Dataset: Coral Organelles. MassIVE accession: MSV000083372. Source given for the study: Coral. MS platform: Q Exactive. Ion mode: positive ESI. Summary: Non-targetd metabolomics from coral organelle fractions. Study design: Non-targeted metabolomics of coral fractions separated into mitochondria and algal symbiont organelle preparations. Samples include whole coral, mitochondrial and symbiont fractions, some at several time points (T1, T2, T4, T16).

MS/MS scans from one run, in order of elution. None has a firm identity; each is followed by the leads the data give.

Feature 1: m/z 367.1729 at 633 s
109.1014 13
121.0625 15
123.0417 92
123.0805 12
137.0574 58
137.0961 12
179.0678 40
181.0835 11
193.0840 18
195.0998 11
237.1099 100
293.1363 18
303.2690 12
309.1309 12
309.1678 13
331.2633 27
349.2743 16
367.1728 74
Fragments: 237.1099 C11H18NaO4+, 179.0678 C8H12NaO3+. Ion C17H28NaO7+, likely [M+Na]+ of C17H28O7; structure open.

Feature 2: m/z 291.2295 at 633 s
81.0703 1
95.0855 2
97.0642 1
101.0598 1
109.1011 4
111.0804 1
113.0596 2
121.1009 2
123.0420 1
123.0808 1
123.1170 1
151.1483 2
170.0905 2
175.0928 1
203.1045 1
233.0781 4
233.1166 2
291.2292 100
Ion C17H32NaO2+, likely [M+Na]+ of C17H32O2; structure open. Another ion of the same compound would help confirm this.

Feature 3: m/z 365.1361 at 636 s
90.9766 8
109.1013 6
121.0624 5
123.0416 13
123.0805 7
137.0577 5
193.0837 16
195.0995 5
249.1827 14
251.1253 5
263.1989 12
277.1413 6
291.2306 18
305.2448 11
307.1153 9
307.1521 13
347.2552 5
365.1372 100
Tentative composition C20H22NaO5+. This scan alone may not settle the call.

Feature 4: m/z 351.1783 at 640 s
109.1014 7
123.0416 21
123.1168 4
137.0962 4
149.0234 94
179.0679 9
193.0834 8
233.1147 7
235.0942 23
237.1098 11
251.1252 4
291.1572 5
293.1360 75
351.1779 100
Main product ions: 293.1360 C14H22NaO5+, 235.0942 C11H16NaO4+, 149.0234 C8H5O3+. Tentative composition C17H28NaO6+.

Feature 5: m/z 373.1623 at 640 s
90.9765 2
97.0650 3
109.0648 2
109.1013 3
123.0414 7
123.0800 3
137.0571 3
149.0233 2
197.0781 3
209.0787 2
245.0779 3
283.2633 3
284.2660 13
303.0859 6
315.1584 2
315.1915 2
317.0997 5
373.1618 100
Tentative composition C19H26NaO6+. Another ion of the same compound would help confirm this.

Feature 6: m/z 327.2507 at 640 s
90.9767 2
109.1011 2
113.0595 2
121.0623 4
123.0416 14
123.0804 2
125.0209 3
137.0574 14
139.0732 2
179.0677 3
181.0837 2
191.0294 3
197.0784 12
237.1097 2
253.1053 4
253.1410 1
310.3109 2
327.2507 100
Low-mass fragments fit 113.0595 C6H9O2+, 109.1011 C8H13+.

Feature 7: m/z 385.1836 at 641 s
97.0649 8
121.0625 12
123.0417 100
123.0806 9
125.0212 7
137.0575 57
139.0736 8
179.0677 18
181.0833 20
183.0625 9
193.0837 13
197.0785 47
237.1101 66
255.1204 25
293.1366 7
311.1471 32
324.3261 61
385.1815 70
Tentative composition C17H30NaO8+.

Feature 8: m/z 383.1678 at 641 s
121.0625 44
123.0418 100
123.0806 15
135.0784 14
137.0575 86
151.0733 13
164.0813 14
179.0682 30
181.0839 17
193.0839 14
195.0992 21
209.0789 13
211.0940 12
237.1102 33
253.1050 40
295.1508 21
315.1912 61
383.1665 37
Ion C17H28NaO8+, likely [M+Na]+ of C17H28O8; structure open.

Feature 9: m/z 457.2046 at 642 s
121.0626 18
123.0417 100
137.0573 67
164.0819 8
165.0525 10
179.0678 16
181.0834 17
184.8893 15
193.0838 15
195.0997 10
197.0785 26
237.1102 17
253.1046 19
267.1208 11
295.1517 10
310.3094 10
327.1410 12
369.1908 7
Assigned ions: 253.1046 C11H18NaO5+, 197.0785 C8H14NaO4+. Ion C20H34NaO10+, likely [M+Na]+ of C20H34O10; structure open.

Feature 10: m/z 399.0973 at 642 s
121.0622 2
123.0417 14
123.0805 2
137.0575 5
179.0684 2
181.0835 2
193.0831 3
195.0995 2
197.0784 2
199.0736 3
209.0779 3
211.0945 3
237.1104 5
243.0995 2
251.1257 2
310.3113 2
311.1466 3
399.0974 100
Unknown.

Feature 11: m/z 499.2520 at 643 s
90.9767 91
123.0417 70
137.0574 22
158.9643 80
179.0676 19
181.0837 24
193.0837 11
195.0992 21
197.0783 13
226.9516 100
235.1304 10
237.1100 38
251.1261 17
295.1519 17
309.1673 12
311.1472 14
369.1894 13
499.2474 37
Fragments: 237.1100 C11H18NaO4+, 195.0992 C9H16NaO3+, 181.0837 C8H14NaO3+, 179.0676 C8H12NaO3+. Tentative composition C23H40NaO10+.

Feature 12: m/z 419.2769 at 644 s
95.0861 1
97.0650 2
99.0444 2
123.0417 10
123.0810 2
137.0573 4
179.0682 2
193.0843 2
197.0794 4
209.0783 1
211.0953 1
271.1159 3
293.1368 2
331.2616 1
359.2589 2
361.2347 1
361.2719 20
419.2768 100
Tentative composition C23H40NaO5+. This scan alone may not settle the call.

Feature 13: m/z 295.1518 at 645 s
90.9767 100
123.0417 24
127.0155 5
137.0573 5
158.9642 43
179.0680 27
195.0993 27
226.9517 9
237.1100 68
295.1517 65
Fragments: 237.1100 C11H18NaO4+, 195.0993 C9H16NaO3+, 179.0680 C8H12NaO3+. Tentative composition C14H24NaO5+.

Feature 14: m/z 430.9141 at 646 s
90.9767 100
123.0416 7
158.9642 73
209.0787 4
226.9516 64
Probably not a sample metabolite as such: salt cluster ion, C6H6O12Na7+.

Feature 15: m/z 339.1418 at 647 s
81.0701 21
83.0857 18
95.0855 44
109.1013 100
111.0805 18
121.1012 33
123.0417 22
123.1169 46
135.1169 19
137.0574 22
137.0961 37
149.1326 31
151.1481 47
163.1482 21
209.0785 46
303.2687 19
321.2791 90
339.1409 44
Assigned ions: 209.0785 C9H14NaO4+, 151.1481 C11H19+, 123.1169 C9H15+, 109.1013 C8H13+. Ion C15H24NaO7+, likely [M+Na]+ of C15H24O7; structure open.

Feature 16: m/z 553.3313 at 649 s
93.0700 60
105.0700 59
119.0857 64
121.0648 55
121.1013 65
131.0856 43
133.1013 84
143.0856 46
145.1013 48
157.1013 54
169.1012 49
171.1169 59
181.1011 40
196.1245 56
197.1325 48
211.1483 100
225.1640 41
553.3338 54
Ranked ion formulas (unconfirmed): C37H45O4+ (100% of fragment height). If right, neutral C37H44O4, [M+H]+. If C37H45O4+: peaks explained: 211.1483 C16H19+, 133.1013 C10H13+, 121.1013 C9H13+, 119.0857 C9H11+.

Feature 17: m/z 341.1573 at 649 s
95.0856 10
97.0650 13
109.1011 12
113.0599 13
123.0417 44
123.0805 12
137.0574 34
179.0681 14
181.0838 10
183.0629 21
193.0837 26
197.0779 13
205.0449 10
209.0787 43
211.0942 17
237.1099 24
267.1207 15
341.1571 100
Assigned ions: 209.0787 C9H14NaO4+, 193.0837 C9H14NaO3+. Ion C15H26NaO7+, likely [M+Na]+ of C15H26O7; structure open.

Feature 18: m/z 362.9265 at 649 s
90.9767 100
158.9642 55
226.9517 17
Reads as inorganic or metal-containing ion.

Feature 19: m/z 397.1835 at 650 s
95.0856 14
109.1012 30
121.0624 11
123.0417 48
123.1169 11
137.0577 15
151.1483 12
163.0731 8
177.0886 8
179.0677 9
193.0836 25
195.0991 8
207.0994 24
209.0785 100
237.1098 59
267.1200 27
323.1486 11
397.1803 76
Ranked ion formulas (unconfirmed): C18H30NaO8+ (100% of fragment height). Low-mass fragments fit 151.1483 C11H19+, 123.1169 C9H15+, 109.1012 C8H13+, 95.0856 C7H11+.

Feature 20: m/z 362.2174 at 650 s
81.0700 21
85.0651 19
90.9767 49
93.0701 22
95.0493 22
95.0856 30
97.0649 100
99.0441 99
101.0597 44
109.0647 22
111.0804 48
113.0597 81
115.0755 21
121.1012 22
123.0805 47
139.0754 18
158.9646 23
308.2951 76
Peaks explained: 113.0597 C6H9O2+, 111.0804 C7H11O+, 101.0597 C5H9O2+, 99.0441 C5H7O2+, 97.0649 C6H9O+, 95.0856 C7H11+. Ion C17H32NO7+, likely [M+NH4]+ of C17H28O7; structure open.

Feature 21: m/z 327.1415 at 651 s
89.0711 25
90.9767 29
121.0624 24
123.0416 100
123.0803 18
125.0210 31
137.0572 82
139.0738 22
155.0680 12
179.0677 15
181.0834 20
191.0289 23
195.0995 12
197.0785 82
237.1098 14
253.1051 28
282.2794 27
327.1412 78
Fragments: 197.0785 C8H14NaO4+, 125.0210 C4H6NaO3+. Ion C14H24NaO7+, likely [M+Na]+ of C14H24O7; structure open.

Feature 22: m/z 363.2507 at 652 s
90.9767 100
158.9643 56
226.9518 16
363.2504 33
The ion is C20H36NaO4+. Much of the strong signal is not assigned to this ion.

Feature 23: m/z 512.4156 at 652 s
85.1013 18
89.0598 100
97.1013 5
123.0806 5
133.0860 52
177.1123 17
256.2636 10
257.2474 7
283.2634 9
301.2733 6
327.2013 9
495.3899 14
Assigned ions: 133.0860 C6H13O3+, 89.0598 C4H9O2+, 85.1013 C6H13+. [M+NH4]+ of C26H54O8; a weak lead is Dodecylheptaglycol, CCCCCCCCCCCCOCCOCCOCCOCCOCCOCCOCCO or something close to it. Likely class: Organooxygen compounds.
Candidates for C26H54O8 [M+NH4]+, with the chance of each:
0.69 Dodecylheptaglycol, CCCCCCCCCCCCOCCOCCOCCOCCOCCOCCOCCO
0.31 other

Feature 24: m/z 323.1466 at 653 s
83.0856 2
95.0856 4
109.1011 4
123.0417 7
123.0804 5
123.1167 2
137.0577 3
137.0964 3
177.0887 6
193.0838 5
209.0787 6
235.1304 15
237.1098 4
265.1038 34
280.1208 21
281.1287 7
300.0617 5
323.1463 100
Assigned ions: 235.1304 C12H20NaO3+, 177.0887 C9H14NaO2+. Ion C15H24NaO6+, likely [M+Na]+ of C15H24O6; structure open.

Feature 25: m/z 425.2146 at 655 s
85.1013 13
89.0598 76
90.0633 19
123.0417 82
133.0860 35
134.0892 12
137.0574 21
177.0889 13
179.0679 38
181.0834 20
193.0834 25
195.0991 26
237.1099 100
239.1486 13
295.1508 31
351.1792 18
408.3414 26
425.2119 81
Ranked ion formulas (unconfirmed): C20H34NaO8+ (87% of fragment height). Low-mass fragments fit 133.0860 C6H13O3+, 89.0598 C4H9O2+, 85.1013 C6H13+. Possible markers: 133.0860 (polyethylene glycol unit), 89.0598 (polyethylene glycol unit).
